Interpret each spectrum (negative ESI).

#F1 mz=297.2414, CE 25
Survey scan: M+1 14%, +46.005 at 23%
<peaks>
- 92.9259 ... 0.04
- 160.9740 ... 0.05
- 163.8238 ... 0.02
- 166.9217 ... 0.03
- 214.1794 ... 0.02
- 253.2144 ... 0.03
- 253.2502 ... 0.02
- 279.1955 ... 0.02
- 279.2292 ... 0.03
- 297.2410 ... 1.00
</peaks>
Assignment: Ion formula probably C18H33O3-. It comes off at 6.2 min.

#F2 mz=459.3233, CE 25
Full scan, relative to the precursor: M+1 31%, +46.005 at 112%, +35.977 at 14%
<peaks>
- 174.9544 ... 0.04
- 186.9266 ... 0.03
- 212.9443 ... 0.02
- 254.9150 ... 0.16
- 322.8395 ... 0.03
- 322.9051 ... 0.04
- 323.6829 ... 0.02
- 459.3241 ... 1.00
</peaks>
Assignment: Ion formula probably C32H43O2-. Another ion of the same compound would help confirm this. It comes off at 6.0 min.

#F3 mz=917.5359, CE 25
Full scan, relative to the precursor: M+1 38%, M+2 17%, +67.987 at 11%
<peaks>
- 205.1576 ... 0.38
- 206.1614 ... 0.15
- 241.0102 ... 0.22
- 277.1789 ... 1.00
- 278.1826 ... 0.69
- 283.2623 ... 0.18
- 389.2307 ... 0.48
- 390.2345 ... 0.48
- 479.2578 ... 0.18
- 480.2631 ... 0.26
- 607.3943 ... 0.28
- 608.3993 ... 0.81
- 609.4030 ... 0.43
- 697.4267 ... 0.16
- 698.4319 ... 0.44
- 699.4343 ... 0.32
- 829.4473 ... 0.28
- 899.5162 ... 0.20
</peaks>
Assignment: C47H82O15P-; most likely C47H83O15P as [M-H]-. No structure assigned. Likely class: Glycerophospholipids. A better scan would help confirm this. (p = 0.71). It comes off at 6.2 min.
Assigned peaks: 607.3943: C31H60O9P-; 480.2631: C33H36O3-•; 479.2578: C19H44O11P-; 389.2307: C23H33O5-; 283.2623: C18H35O2-; 277.1789: C17H25O3-; 241.0102: C6H10O8P-; 205.1576: C14H21O-

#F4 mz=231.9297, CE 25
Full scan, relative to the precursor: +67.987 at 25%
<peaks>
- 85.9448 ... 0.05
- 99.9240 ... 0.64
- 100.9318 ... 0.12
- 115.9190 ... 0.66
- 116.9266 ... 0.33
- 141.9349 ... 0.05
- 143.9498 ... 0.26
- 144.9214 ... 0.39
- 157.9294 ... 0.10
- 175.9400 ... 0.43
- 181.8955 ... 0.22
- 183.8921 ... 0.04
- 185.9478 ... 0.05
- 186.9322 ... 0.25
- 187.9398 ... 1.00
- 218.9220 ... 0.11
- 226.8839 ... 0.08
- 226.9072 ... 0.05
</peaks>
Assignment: Reads as inorganic or metal-containing ion. (p = 0.80). It comes off at 6.3 min.

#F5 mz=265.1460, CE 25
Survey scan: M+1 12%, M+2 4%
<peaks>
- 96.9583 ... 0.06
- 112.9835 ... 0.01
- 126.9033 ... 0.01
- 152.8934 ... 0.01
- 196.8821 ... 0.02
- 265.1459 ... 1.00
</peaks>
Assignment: Reads as inorganic or metal-containing ion. (p = 0.80). It comes off at 6.3 min.

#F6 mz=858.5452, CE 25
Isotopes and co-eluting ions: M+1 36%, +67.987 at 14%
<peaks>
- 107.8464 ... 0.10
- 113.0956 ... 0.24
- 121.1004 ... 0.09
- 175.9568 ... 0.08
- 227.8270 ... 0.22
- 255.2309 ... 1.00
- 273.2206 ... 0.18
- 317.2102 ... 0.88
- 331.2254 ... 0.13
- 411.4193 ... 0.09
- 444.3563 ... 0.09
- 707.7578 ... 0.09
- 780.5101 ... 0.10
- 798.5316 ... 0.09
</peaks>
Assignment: Tentatively the lipid PC 36:4;O2 (C44H80NO10P, [M+HCOO]-). (p = 0.62). It comes off at 6.1 min.
Assigned peaks: 331.2254: C21H31O3-; 317.2102: C20H29O3-; 273.2206: C19H29O-; 255.2309: C16H31O2-; 121.1004: C9H13-; 113.0956: C7H13O-

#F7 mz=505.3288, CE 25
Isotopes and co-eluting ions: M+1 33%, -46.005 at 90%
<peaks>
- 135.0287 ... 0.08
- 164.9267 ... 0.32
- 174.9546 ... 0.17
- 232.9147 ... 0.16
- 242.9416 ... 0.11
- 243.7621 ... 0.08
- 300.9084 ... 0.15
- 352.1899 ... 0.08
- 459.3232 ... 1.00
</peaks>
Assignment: Ion formula probably C33H45O4-. A better scan would help confirm this. (p = 0.86). It comes off at 6.0 min.
Assigned peaks: 459.3232: C32H43O2-

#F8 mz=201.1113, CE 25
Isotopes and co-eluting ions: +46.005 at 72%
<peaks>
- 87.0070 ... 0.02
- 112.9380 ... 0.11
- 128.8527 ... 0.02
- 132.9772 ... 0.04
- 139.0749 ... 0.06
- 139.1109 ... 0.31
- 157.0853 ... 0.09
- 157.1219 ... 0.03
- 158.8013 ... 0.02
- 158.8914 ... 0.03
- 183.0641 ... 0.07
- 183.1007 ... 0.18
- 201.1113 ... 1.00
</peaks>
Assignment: Ion formula probably C10H17O4-. (p = 0.69). It comes off at 6.0 min.
Assigned peaks: 201.1113: C10H17O4- precursor; 183.1007: C10H15O3-; 157.1219: C9H17O2-; 157.0853: C8H13O3-; 139.1109: C9H15O-; 139.0749: C8H11O2-

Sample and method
Mass spectrometer: Thermo Q Exactive Plus Orbitrap
Preparation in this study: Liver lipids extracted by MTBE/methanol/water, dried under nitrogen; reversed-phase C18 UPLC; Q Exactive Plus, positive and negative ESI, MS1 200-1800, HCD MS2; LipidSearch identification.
Sample metadata: run type: pooled QC; method: negative mode, reversed phase C18; material: Liver; chromatography: Reversed phase; ACQUITY UPLC CSH C18 (100 x 2.1mm,1.7um)
Title: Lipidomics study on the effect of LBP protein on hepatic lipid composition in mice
